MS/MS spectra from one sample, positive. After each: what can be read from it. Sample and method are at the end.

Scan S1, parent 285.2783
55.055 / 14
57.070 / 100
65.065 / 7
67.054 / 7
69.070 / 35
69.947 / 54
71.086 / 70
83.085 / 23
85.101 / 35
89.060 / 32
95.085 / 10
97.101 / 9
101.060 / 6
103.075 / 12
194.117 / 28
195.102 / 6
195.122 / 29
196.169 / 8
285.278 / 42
Likely stearic acid, CCCCCCCCCCCCCCCCCC(=O)O or a close isomer (C18H36O2, [M+H]+).
Candidates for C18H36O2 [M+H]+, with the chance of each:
stearic acid, CCCCCCCCCCCCCCCCCC(=O)O 50%
ethyl hexadecanoate, CCCCCCCCCCCCCCCC(=O)OCC 6%
other 44%

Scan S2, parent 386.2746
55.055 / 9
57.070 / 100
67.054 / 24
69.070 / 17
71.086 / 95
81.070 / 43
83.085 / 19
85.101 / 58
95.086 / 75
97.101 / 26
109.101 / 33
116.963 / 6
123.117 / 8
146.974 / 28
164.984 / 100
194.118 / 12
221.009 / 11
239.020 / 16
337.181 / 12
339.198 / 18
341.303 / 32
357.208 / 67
Fragments with one fitting formula: 109.101 C8H13+, 97.101 C7H13+, 95.086 C7H11+, 85.101 C6H13+, 81.070 C6H9+, 71.086 C5H11+, 67.054 C5H7+, 57.070 C4H9+. No confident formula. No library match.

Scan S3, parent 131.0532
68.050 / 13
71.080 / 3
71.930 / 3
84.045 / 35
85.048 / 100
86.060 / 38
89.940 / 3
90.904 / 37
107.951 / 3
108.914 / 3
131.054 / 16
Neutral losses: CH2O2 to 85.048. Fragments with one fitting formula: 68.050 C4H6N+. No confident formula. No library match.

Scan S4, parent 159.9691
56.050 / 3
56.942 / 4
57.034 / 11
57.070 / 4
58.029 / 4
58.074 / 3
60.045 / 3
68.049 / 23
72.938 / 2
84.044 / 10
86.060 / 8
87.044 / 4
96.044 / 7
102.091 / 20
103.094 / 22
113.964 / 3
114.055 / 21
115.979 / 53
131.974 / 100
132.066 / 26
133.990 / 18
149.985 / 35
Reads as iron adduct ion (FeC3H6NO3+).

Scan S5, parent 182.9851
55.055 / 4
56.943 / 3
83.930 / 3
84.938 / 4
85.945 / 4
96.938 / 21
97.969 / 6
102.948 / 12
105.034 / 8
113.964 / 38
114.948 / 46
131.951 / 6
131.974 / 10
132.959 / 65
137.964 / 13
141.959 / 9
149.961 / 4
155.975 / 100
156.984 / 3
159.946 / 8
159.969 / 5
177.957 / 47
Reads as inorganic or metal-containing ion.

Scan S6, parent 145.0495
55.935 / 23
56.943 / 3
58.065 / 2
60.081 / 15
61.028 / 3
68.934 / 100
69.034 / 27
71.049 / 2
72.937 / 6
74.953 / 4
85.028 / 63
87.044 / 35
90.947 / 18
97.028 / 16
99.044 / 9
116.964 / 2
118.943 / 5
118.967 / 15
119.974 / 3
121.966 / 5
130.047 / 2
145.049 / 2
Neutral losses: C2H4O2 to 85.028. Composition C6H9O4+; not identified further. Some main peaks are unassigned, so the spectrum may be mixed.

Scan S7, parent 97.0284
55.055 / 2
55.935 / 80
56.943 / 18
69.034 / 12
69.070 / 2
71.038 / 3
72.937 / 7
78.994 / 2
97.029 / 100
Neutral losses: CO to 69.034. Tentative composition C5H5O2+.

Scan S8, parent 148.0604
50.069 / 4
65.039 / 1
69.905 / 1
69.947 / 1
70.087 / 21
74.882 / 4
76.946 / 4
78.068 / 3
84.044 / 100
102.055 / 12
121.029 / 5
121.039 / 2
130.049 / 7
Neutral losses: CH2O2 to 102.055, CH2O2 + H2O to 84.044. [M+H]+ of C5H9NO4, probably glutamic acid, NC(CCC(=O)O)C(=O)O. Class: Carboxylic acids and derivatives.
Candidates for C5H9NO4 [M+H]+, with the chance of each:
glutamic acid, NC(CCC(=O)O)C(=O)O 89%
other 11%

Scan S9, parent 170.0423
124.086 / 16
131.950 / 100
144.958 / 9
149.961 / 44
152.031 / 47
Neutral losses: H2O to 152.031. Tentative composition C5H9NNaO4+. Some main peaks are unassigned, so the spectrum may be mixed.

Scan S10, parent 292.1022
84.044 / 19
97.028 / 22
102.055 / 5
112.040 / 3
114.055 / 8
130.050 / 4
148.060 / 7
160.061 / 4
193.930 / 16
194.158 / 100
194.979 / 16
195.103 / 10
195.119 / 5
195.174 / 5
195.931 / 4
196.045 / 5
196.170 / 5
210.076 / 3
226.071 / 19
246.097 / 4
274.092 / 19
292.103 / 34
Neutral losses: H2O to 274.092. Tentative composition C11H18NO8+. Some main peaks are unassigned, so the spectrum may be mixed.

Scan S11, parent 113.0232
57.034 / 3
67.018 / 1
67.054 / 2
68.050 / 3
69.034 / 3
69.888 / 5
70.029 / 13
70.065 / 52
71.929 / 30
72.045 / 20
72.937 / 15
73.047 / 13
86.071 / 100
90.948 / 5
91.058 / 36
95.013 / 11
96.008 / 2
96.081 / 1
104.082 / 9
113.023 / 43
Neutral losses: H2O to 95.013. Fragments with one fitting formula: 95.013 C5H3O2+. No confident formula. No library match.

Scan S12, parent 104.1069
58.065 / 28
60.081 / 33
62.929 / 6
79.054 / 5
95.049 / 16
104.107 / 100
Neutral losses: C2H6O to 58.065. [M]+ of C5H14NO, probably Choline, C[N+](C)(C)CCO.
Candidates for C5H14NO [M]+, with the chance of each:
Choline, C[N+](C)(C)CCO 88%
other 12%

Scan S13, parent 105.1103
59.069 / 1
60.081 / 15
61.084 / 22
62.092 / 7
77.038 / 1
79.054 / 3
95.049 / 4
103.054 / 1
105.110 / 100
No confident formula. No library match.

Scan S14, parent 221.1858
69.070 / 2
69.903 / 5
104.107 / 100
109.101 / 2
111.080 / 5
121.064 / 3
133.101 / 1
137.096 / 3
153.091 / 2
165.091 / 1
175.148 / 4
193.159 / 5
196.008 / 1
Tentative composition C10H25N2O3+.

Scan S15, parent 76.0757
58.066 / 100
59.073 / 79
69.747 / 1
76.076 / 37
Neutral losses: H2O to 58.066. [M+H]+ of C3H9NO, probably Trimethylamine N-oxide, C[N+](C)(C)[O-].
Candidates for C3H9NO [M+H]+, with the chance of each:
Trimethylamine N-oxide, C[N+](C)(C)[O-] 77%
other 23%

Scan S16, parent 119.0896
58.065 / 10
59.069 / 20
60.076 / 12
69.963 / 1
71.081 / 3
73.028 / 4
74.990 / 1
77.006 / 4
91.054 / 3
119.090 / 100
Neutral losses: C2H4O2 to 59.069. No confident formula. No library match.

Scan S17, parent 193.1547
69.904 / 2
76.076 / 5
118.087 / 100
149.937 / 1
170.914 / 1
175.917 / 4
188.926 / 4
Fragments with one fitting formula: 118.087 C5H12NO2+, 76.076 C3H10NO+. Ranked ion formulas (unconfirmed): C8H21N2O3+, score 0.62. The first would be C8H20N2O3 as [M+H]+. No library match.

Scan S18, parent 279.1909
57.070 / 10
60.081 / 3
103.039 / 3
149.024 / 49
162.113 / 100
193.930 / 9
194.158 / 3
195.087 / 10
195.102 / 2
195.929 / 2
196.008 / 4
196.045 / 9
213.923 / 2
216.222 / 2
Fragments with one fitting formula: 162.113 C7H16NO3+, 57.070 C4H9+. No confident formula. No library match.

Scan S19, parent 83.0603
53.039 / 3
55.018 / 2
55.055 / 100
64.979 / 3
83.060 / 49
Ion C4H7N2+, likely [M+H]+ of C4H6N2; structure open.

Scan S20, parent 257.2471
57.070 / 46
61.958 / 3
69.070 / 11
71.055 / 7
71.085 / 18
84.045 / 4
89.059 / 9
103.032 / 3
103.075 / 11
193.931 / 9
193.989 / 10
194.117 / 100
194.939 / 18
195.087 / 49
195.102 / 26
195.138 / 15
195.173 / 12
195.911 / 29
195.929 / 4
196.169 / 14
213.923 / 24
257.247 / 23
Tentative composition C16H33O2+. Some main peaks are unassigned, so the spectrum may be mixed.

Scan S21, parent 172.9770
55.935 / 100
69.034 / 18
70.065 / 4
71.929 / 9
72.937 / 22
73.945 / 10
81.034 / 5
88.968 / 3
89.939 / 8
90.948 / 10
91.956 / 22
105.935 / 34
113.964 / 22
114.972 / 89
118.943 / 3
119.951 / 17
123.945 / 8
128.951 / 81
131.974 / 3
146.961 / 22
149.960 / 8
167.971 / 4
Reads as inorganic or metal-containing ion.

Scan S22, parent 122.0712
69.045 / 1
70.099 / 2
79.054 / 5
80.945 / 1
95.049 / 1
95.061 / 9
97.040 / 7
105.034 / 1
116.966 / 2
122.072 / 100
Neutral losses: HCN to 95.061. Composition C6H8N3+; not identified further.
